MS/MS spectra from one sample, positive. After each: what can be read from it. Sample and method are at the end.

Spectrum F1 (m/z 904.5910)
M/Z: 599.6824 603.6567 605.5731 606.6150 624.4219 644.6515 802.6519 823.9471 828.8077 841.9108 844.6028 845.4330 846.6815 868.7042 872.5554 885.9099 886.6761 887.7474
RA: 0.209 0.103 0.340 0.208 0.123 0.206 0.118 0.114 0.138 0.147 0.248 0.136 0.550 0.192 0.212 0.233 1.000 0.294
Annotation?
Best ion formula, uncertain: C47H87NO13P+. Much of the strong signal is not assigned to this ion. Observed at 49.9 min.

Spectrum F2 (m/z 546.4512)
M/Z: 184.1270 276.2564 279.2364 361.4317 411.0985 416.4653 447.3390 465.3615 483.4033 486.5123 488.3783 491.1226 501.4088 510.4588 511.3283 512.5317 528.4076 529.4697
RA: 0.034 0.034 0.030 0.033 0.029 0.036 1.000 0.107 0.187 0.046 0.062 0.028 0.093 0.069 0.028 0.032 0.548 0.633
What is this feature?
Ion formula C34H60NO4+; adduct and structure open. This scan alone may not settle the call. Much of the strong signal is not assigned to this ion. Observed at 50.0 min.

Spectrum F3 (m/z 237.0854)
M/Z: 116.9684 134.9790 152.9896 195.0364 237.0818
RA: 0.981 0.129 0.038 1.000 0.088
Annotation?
Reads as calcium adduct ion (CaC8H21O3S+). Confidence 0.93. Observed at 50.1 min.

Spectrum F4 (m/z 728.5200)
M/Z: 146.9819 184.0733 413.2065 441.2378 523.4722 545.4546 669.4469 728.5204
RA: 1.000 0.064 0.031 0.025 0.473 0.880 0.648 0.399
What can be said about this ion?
Ion C38H76NNaO8P+, likely [M+Na]+ of C38H76NO8P; structure open. Confidence 0.90. Observed at 50.3 min.
Assigned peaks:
  728.5204 = C38H76NNaO8P+ precursor
  669.4469 = C35H67NaO8P+ (C3H9N lost)
  146.9819 = C2H5NaO4P+

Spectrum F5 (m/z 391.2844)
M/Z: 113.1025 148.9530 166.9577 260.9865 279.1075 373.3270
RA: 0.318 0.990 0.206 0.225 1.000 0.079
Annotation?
Best ion formula, uncertain: C24H39O4+. This scan alone may not settle the call. Much of the strong signal is not assigned to this ion. Observed at 50.5 min.

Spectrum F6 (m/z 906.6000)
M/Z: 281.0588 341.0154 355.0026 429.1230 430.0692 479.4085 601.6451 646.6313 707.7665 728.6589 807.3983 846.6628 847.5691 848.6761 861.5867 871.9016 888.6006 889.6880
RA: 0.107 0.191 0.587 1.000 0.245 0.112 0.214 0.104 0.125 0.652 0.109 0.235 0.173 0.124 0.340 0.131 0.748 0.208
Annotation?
Best ion formula, uncertain: C47H87NO13P+. The selected precursor is its M+2 isotope peak. Observed at 50.6 min.

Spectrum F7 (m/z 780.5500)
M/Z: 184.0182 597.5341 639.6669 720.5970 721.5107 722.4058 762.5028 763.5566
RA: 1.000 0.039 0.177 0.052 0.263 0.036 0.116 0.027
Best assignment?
Best ion formula, uncertain: C44H79NO8P+. This scan alone may not settle the call. Much of the strong signal is not assigned to this ion. Observed at 50.7 min.

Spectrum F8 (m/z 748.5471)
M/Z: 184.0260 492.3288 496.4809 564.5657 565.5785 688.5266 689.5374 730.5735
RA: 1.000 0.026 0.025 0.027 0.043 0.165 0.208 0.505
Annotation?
Best ion formula, uncertain: C40H79NO9P+. This scan alone may not settle the call. Much of the strong signal is not assigned to this ion. Observed at 51.0 min.

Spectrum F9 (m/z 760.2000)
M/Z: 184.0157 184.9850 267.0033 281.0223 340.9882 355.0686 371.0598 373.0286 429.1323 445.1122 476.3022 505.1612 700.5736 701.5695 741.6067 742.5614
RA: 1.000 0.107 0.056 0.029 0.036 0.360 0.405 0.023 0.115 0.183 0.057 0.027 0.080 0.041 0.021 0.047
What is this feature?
Likely siloxane background ion. This scan alone may not settle the call. Confidence 0.93. Observed at 51.4 min.

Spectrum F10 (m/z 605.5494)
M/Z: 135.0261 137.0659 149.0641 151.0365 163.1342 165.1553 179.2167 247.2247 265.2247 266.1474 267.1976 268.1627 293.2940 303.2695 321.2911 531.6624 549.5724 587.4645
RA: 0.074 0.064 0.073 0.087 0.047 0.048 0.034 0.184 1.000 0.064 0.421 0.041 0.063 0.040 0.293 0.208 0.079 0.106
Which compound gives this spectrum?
Ion formula C39H73O4+; adduct and structure open. This scan alone may not settle the call. Observed at 51.6 min.

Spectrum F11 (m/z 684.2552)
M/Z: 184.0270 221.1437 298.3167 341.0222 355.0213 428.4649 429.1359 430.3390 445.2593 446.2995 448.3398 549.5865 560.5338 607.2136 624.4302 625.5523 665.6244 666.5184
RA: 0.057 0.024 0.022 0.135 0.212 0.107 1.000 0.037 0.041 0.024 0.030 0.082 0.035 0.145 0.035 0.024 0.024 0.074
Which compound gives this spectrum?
Likely siloxane background ion. This scan alone may not settle the call. Confidence 0.93. Observed at 51.6 min.

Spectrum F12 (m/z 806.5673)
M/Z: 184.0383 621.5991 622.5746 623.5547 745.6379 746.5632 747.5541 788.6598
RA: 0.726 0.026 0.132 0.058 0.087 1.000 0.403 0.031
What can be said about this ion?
Ion C46H81NO8P+, likely [M+H]+ of C46H80NO8P; structure open. Confidence 0.76. Observed at 51.9 min.
Assigned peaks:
  747.5541 = C44H78NO6P+•
  746.5632 = C45H79O6P+•
  623.5547 = C39H76O3P+

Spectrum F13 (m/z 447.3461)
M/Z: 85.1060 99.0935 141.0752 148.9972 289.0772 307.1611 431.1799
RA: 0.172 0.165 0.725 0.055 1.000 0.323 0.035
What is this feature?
Best ion formula, uncertain: C28H47O4+. This scan alone may not settle the call. Much of the strong signal is not assigned to this ion. Observed at 51.9 min.

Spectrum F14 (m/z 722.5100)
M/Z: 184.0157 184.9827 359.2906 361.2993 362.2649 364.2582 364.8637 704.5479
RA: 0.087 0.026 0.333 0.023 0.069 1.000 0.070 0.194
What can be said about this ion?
Ion formula C41H73NO7P+; adduct and structure open. This scan alone may not settle the call. Observed at 51.9 min.

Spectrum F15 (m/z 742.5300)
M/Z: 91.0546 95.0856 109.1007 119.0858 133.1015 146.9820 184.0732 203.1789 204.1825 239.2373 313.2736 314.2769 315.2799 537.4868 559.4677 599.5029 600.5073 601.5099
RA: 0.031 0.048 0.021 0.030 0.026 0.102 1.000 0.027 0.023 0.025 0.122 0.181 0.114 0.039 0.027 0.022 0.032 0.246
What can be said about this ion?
Best ion formula, uncertain: C41H75NO8P+. The selected precursor is its M+2 isotope peak. Confidence 0.72. Observed at 52.1 min.

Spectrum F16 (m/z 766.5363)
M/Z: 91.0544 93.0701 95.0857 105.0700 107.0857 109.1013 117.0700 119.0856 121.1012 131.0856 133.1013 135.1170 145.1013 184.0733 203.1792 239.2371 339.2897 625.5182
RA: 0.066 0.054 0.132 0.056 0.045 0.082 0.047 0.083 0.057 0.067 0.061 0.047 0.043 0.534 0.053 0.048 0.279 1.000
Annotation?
Ion formula C43H77NO8P+; adduct and structure open. Observed at 52.5 min.

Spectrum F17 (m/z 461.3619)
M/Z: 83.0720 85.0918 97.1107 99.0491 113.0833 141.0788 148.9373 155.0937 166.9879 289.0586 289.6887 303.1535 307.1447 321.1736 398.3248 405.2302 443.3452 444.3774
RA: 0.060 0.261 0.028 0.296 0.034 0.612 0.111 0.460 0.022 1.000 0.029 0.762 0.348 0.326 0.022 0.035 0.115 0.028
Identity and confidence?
Best ion formula, uncertain: C29H49O4+. This scan alone may not settle the call. Much of the strong signal is not assigned to this ion. Observed at 52.5 min.

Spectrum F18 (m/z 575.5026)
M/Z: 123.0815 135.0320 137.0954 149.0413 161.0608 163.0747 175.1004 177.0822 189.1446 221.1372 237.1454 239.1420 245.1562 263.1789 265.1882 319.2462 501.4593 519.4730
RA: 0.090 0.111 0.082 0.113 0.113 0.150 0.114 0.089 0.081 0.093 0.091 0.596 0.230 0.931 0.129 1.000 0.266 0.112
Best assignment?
Ion formula C37H67O4+; adduct and structure open. This scan alone may not settle the call. Observed at 52.6 min.

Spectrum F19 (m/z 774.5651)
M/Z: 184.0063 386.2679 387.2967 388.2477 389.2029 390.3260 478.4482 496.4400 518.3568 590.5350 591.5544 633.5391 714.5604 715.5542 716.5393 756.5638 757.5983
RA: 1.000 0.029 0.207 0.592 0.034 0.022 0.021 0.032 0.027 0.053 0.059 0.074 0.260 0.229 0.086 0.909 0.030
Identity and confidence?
Best ion formula, uncertain: C42H81NO9P+. This scan alone may not settle the call. Observed at 52.6 min.

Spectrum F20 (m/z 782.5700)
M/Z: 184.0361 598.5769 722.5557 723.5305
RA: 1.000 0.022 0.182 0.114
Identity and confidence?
Best ion formula, uncertain: C44H81NO8P+. Confidence 0.82. Observed at 53.2 min.
Assigned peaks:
  723.5305 = C42H76O7P+ (C2H5NO lost)
  184.0361 = C8H8O5+•

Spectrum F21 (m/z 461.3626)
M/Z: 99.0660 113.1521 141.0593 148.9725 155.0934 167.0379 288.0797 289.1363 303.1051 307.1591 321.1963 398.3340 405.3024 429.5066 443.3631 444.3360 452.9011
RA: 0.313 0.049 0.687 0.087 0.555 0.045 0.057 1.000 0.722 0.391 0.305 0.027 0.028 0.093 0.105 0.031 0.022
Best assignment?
Best ion formula, uncertain: C29H49O4+. This scan alone may not settle the call. Much of the strong signal is not assigned to this ion. Observed at 53.6 min.

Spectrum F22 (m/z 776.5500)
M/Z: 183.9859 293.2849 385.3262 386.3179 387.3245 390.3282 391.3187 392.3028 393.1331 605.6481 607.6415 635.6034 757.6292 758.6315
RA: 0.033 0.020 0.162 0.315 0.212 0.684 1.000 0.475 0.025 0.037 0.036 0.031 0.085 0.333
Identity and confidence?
Best ion formula, uncertain: C45H77NO7P+. The selected precursor is its M+2 isotope peak. Observed at 53.8 min.

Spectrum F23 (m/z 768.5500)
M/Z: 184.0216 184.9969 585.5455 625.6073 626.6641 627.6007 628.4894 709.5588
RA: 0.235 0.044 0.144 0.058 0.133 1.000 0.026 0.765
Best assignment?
Best ion formula, uncertain: C41H80NNaO8P+. This scan alone may not settle the call. Observed at 53.8 min.

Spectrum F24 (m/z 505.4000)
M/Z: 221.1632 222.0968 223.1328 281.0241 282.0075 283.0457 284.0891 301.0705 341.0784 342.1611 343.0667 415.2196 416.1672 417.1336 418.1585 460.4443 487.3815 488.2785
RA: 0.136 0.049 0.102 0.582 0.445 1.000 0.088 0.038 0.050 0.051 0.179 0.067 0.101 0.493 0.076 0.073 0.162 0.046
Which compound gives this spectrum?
Likely siloxane background ion. This scan alone may not settle the call. Confidence 0.93. Observed at 53.9 min.

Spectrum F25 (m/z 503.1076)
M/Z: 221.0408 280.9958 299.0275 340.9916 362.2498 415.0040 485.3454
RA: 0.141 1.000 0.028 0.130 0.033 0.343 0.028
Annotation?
Likely siloxane background ion. This scan alone may not settle the call. Confidence 0.93. Observed at 53.9 min.

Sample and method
Source: Mus musculus
Instrument: LTQ Orbitrap Velos
Method: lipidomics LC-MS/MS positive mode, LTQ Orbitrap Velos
Time: 2 days
Material: lung
Project: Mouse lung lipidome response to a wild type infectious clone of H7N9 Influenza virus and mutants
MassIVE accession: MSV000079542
